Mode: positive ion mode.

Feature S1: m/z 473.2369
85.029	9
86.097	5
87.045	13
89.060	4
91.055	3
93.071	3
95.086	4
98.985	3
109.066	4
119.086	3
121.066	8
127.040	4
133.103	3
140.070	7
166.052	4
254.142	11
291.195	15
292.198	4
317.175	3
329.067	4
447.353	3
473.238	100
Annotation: By mass alone: 119.086 C9H11+, 109.066 C7H9O+, 95.086 C7H11+, 93.071 C7H9+, 91.055 C7H7+, 89.060 C4H9O2+, 87.045 C4H7O2+, 86.097 C5H12N+, 85.029 C4H5O2+. Often a marker: 91.055 (benzyl or tropylium), 89.060 (polyethylene glycol unit); isomers are possible. Formula: undetermined. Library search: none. RT 3.1 min.

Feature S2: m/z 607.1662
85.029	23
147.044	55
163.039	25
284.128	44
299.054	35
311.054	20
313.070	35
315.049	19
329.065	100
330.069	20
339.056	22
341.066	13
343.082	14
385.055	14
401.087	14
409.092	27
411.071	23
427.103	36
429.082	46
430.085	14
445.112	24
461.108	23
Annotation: Ion C28H31O15+, likely [M+H]+ of C28H30O15; structure open. Estimated probability 0.84. RT 3.1 min.
Annotated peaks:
  m/z 85.029 C4H5O2+
  m/z 147.044 C9H7O2+
  m/z 163.039 C9H7O3+
  m/z 299.054 C16H11O6+
  m/z 311.054 C17H11O6+
  m/z 313.070 C17H13O6+
  m/z 315.049 C16H11O7+
  m/z 329.065 C17H13O7+
  m/z 339.056 C11H15O12+
  m/z 341.066 C18H13O7+
  m/z 343.082 C18H15O7+
  m/z 385.055 C19H13O9+
  m/z 401.087 C20H17O9+
  m/z 409.092 C22H17O8+
  m/z 411.071 C21H15O9+
  m/z 427.103 C22H19O9+
  m/z 429.082 C21H17O10+
  m/z 445.112 C22H21O10+
  m/z 461.108 C22H21O11+

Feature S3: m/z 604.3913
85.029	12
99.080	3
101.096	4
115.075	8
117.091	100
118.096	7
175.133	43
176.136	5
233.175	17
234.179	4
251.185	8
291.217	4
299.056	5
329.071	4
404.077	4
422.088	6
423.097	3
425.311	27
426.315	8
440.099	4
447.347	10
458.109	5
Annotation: Ion C27H58NO13+, likely [M+NH4]+ of C27H54O13; structure open. Estimated probability 0.81. RT 3.1 min.
Annotated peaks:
  m/z 85.029 C4H5O2+
  m/z 115.075 C6H11O2+
  m/z 117.091 C6H13O2+
  m/z 175.133 C9H19O3+
  m/z 233.175 C12H25O4+
  m/z 251.185 C12H27O5+
  m/z 425.311 C21H45O8+
Structure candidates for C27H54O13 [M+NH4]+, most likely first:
  CC(O)COC(C)COC(C)COC(C)COC(C)COC(C)COC(C)COC1OC(CO)C(O)C(O)C1O (in silico), p=0.14
  CC(CO)OCC(C)OCC(C)OCC(C)OCC(C)OCC(C)OCC(C)OC1OC(CO)C(O)C(O)C1O (in silico), p=0.04
  none of these, p=0.82

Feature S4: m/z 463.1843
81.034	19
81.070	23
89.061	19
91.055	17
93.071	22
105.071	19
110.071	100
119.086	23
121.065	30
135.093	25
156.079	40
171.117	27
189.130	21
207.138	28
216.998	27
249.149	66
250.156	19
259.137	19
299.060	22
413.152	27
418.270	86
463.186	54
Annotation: Tentatively Diferuloyl putrescine, COc1cc(C=CC(=O)NCCCCNC(=O)C=Cc2ccc(O)c(OC)c2)ccc1O (C24H28N2O6, [M+Na]+). Another ion of the same compound would help confirm this. Estimated probability 0.53. RT 3.1 min.
Annotated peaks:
  m/z 81.034 C5H5O+
  m/z 81.070 C6H9+
  m/z 91.055 C7H7+
  m/z 93.071 C7H9+
  m/z 119.086 C9H11+
  m/z 121.065 C8H9O+
  m/z 156.079 C9H11NNa+
  m/z 171.117 C13H15+
  m/z 207.138 C13H19O2+
  m/z 249.149 C15H21O3+
  m/z 250.156 C16H21NNa+
  m/z 259.137 C19H17N+•
  m/z 463.186 C24H28N2NaO6+ (precursor)

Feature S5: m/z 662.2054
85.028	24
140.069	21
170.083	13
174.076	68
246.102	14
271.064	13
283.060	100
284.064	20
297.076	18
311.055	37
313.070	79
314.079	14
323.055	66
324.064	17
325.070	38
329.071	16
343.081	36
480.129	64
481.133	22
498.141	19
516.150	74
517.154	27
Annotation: Ion C31H36NO15+, likely [M+H]+ of C31H35NO15; structure open. Estimated probability 0.88. RT 3.1 min.
Annotated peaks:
  m/z 85.028 C4H5O2+
  m/z 174.076 C7H12NO4+
  m/z 283.060 C16H11O5+
  m/z 297.076 C17H13O5+
  m/z 311.055 C17H11O6+
  m/z 313.070 C17H13O6+
  m/z 314.079 C17H14O6+•
  m/z 323.055 C18H11O6+
  m/z 325.070 C18H13O6+
  m/z 329.071 C10H17O12+
  m/z 343.081 C18H15O7+
  m/z 480.129 C25H22NO9+
  m/z 498.141 C25H24NO10+
  m/z 516.150 C25H26NO11+

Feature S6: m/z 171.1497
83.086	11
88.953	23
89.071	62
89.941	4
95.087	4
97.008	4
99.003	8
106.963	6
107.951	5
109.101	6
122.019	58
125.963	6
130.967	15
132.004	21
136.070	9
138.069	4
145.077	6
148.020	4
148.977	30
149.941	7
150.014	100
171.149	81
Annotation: Tentative composition C9H19N2O+. The call may need more than this one scan. Much of the strong signal is not assigned to this ion. RT 3.1 min.

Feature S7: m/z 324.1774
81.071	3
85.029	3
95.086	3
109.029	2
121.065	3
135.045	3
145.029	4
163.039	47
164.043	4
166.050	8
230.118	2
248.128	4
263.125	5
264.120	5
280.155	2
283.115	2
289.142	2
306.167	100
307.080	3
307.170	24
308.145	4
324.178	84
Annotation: Tentative composition C15H27NNaO5+. Estimated probability 0.78. RT 3.2 min.
Annotated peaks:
  m/z 163.039 C9H7O3+
  m/z 166.050 C8H8NO3+
  m/z 263.125 C13H20NaO4+ loss of C2H7NO
  m/z 264.120 C12H19NNaO4+ loss of C3H8O
  m/z 306.167 C15H25NNaO4+ loss of H2O
  m/z 324.178 C15H27NNaO5+ (precursor)

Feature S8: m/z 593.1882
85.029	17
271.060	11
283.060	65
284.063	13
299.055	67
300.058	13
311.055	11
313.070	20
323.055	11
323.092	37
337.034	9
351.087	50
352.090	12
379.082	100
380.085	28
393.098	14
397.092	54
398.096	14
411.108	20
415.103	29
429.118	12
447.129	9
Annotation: Ion C28H33O14+, likely [M+H]+ of C28H32O14; structure open. Estimated probability 0.99. RT 3.2 min.
Annotated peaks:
  m/z 85.029 C4H5O2+
  m/z 271.060 C15H11O5+
  m/z 283.060 C16H11O5+
  m/z 299.055 C16H11O6+
  m/z 311.055 C17H11O6+
  m/z 313.070 C17H13O6+
  m/z 323.055 C18H11O6+
  m/z 323.092 C19H15O5+
  m/z 351.087 C20H15O6+
  m/z 397.092 C21H17O8+
  m/z 411.108 C22H19O8+
  m/z 415.103 C21H19O9+
  m/z 429.118 C22H21O9+
  m/z 447.129 C22H23O10+

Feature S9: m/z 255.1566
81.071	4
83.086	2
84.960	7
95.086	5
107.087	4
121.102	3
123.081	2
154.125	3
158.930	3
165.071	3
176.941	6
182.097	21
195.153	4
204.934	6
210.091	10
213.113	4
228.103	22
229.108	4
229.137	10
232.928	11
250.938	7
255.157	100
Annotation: By mass alone: 83.086 C6H11+. Formula: undetermined. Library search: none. RT 3.2 min.

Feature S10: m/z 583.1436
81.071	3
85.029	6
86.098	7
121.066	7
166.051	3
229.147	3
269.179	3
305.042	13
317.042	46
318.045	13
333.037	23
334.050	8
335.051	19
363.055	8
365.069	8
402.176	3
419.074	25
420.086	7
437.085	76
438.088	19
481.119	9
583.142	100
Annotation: Ion C27H28NaO13+, likely [M+Na]+ of C27H28O13; structure open. Likely class: Flavonoids. Estimated probability 0.98. RT 3.1 min.
Annotated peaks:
  m/z 81.071 C6H9+
  m/z 85.029 C4H5O2+
  m/z 305.042 C16H10NaO5+
  m/z 317.042 C17H10NaO5+
  m/z 333.037 C17H10NaO6+
  m/z 335.051 C17H12NaO6+
  m/z 365.069 C11H18NaO12+
  m/z 419.074 C21H16NaO8+
  m/z 437.085 C21H18NaO9+
  m/z 583.142 C27H28NaO13+ (precursor)
Structure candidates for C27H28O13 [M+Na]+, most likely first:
  Apimaysin, CC1OC(c2c(O)cc3oc(-c4ccc(O)cc4)cc(=O)c3c2O)C(OC2OC(C)C(O)C(O)C2O)C(O)C1=O, p=0.28
  CC1OC(c2c(O)cc(O)c3c(=O)cc(-c4ccc(O)cc4)oc23)C(OC2OC(C)C(O)C(O)C2O)C(O)C1=O (in silico), p=0.06
  none of these, p=0.66

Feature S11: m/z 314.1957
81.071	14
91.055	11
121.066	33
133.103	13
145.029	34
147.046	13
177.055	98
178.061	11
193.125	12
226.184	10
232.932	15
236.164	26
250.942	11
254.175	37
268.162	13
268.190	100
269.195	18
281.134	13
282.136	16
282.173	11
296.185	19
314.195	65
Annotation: Ion C16H28NO5+, likely [M+H]+ of C16H27NO5; structure open. RT 3.1 min.

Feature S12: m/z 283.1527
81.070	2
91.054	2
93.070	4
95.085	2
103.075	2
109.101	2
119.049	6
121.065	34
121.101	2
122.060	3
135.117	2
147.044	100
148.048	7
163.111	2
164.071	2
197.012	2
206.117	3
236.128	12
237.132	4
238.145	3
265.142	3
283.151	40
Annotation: Ion C13H24NaO5+, likely [M+Na]+ of C13H24O5; structure open. RT 3.1 min.

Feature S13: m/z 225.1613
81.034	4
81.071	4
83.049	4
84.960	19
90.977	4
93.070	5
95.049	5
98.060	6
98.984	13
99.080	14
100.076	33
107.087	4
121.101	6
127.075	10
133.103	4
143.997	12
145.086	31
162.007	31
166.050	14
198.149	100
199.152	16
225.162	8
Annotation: Tentative composition C12H21N2O2+. Estimated probability 0.53. RT 3.2 min.
Annotated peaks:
  m/z 83.049 C5H7O+
  m/z 93.070 C7H9+
  m/z 95.049 C6H7O+
  m/z 98.060 C5H8NO+
  m/z 99.080 C6H11O+
  m/z 100.076 C5H10NO+
  m/z 121.101 C9H13+
  m/z 127.075 C7H11O2+ loss of C5H10N2
  m/z 198.149 C11H20NO2+ loss of HCN
  m/z 225.162 C12H21N2O2+ (precursor)

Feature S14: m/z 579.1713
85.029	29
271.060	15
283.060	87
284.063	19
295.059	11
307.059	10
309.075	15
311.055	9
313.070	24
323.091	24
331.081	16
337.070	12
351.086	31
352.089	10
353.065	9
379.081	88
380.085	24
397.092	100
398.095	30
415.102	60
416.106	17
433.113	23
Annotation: [M+H]+ of C27H30O14; probably isovitexin 2''-O-rhamnoside, CC1OC(OC2C(c3c(O)cc4oc(-c5ccc(O)cc5)cc(=O)c4c3O)OC(CO)C(O)C2O)C(O)C(O)C1O or a near isomer. Estimated probability 0.70. RT 3.0 min.
Annotated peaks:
  m/z 85.029 C4H5O2+
  m/z 271.060 C15H11O5+
  m/z 283.060 C16H11O5+
  m/z 295.059 C17H11O5+
  m/z 307.059 C18H11O5+
  m/z 309.075 C18H13O5+
  m/z 311.055 C17H11O6+
  m/z 313.070 C17H13O6+
  m/z 323.091 C19H15O5+
  m/z 331.081 C17H15O7+
  m/z 337.070 C19H13O6+
  m/z 351.086 C20H15O6+
  m/z 353.065 C19H13O7+
  m/z 397.092 C21H17O8+
  m/z 415.102 C21H19O9+
  m/z 433.113 C21H21O10+

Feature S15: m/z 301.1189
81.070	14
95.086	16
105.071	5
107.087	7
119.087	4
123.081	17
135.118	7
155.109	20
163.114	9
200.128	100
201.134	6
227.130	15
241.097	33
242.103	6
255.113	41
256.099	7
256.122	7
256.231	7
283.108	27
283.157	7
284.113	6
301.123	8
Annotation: Ion C16H17N2O4+, likely [M+H]+ of C16H16N2O4; structure open. This scan alone may not settle the call. Estimated probability 0.78. RT 3.1 min.
Annotated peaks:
  m/z 81.070 C6H9+
  m/z 95.086 C7H11+
  m/z 105.071 C8H9+
  m/z 123.081 C8H11O+
  m/z 227.130 C15H17NO+•
  m/z 241.097 C14H13N2O2+ loss of C2H4O2
  m/z 255.113 C15H15N2O2+ loss of CH2O2
  m/z 283.108 C16H15N2O3+ loss of H2O

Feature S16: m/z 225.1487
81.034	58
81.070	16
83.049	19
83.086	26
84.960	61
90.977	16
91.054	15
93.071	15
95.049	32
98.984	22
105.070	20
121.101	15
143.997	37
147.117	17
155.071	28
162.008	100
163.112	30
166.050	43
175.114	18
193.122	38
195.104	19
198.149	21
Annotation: Ion C13H21O3+, likely [M+H]+ of C13H20O3; structure open. RT 3.1 min.

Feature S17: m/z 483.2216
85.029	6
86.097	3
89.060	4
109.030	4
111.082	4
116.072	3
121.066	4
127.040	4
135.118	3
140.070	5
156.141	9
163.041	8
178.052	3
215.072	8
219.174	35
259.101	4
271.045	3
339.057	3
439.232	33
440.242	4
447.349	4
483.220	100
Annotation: Ion C22H36NaO10+, likely [M+Na]+ of C22H36O10; structure open. This scan alone may not settle the call. Estimated probability 0.76. RT 3.1 min.
Annotated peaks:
  m/z 85.029 C4H5O2+
  m/z 89.060 C4H9O2+
  m/z 109.030 C6H5O2+
  m/z 111.082 C7H11O+
  m/z 127.040 C6H7O3+
  m/z 219.174 C15H23O+
  m/z 259.101 C8H19O9+
  m/z 271.045 C11H11O8+
  m/z 439.232 C21H36NaO8+ loss of CO2
  m/z 483.220 C22H36NaO10+ (precursor)

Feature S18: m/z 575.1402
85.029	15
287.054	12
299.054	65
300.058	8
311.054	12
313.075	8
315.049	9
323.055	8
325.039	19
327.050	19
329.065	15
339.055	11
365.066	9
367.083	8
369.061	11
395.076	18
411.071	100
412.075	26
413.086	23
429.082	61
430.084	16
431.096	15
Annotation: Ion C27H27O14+, likely [M+H]+ of C27H26O14; structure open. Likely class: Flavonoids. Estimated probability 0.85. RT 3.0 min.
Annotated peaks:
  m/z 85.029 C4H5O2+
  m/z 287.054 C15H11O6+
  m/z 299.054 C16H11O6+
  m/z 311.054 C17H11O6+
  m/z 313.075 C10H17O11+
  m/z 315.049 C16H11O7+
  m/z 323.055 C18H11O6+
  m/z 325.039 C10H13O12+
  m/z 327.050 C17H11O7+
  m/z 329.065 C17H13O7+
  m/z 339.055 C11H15O12+
  m/z 365.066 C20H13O7+
  m/z 367.083 C20H15O7+
  m/z 369.061 C19H13O8+
  m/z 395.076 C21H15O8+
  m/z 411.071 C21H15O9+
  m/z 413.086 C21H17O9+
  m/z 429.082 C21H17O10+
  m/z 431.096 C21H19O10+

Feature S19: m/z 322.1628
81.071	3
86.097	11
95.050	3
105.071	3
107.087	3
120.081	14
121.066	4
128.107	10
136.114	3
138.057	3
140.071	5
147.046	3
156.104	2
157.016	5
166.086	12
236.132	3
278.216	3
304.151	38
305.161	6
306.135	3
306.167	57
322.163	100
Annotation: Tentative composition C15H25NNaO5+. Estimated probability 0.51. RT 3.2 min.
Annotated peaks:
  m/z 81.071 C6H9+
  m/z 86.097 C5H12N+
  m/z 95.050 C6H7O+
  m/z 120.081 C8H10N+
  m/z 128.107 C7H14NO+
  m/z 140.071 C7H10NO2+
  m/z 166.086 C9H12NO2+
  m/z 304.151 C15H23NNaO4+ loss of H2O
  m/z 305.161 C15H24NNaO4+•
  m/z 322.163 C15H25NNaO5+ (precursor)

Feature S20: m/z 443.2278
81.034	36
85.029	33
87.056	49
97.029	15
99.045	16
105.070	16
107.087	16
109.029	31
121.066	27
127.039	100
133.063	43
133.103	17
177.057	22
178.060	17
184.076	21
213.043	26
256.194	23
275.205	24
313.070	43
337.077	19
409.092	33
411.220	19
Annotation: By mass alone: 107.087 C8H11+, 105.070 C8H9+, 99.045 C5H7O2+, 97.029 C5H5O2+, 87.056 C3H7N2O+, 85.029 C4H5O2+. Formula: undetermined. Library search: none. RT 3.1 min.

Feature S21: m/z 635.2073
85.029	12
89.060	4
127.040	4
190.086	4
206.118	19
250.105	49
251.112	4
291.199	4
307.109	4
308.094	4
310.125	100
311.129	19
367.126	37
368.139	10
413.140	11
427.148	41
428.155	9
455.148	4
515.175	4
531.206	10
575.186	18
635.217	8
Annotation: Losses from the precursor: C2H4O2 to 575.186. By mass alone: 85.029 C4H5O2+. Formula: undetermined. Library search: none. RT 3.2 min.

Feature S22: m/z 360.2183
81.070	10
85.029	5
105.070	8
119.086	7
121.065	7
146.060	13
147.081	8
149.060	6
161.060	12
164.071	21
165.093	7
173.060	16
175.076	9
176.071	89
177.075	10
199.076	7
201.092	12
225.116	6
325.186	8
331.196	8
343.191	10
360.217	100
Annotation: Tentative composition C21H30NO4+. This scan alone may not settle the call. Estimated probability 0.63. RT 3.2 min.
Annotated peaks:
  m/z 81.070 C6H9+
  m/z 85.029 C4H5O2+
  m/z 105.070 C8H9+
  m/z 119.086 C9H11+
  m/z 121.065 C8H9O+
  m/z 146.060 C9H8NO+
  m/z 147.081 C10H11O+
  m/z 149.060 C9H9O2+
  m/z 161.060 C10H9O2+
  m/z 164.071 C9H10NO2+
  m/z 173.060 C11H9O2+
  m/z 175.076 C11H11O2+
  m/z 176.071 C10H10NO2+
  m/z 199.076 C13H11O2+
  m/z 201.092 C13H13O2+
  m/z 343.191 C21H27O4+ loss of NH3
  m/z 360.217 C21H30NO4+ (precursor)

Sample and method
Organism or sample type: Zea mays
MS platform: Q-Exactive
Preparation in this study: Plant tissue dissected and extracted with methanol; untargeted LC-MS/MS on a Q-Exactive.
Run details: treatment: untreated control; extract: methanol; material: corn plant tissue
Data set: Corn-Bacillus Interaction V
Tags: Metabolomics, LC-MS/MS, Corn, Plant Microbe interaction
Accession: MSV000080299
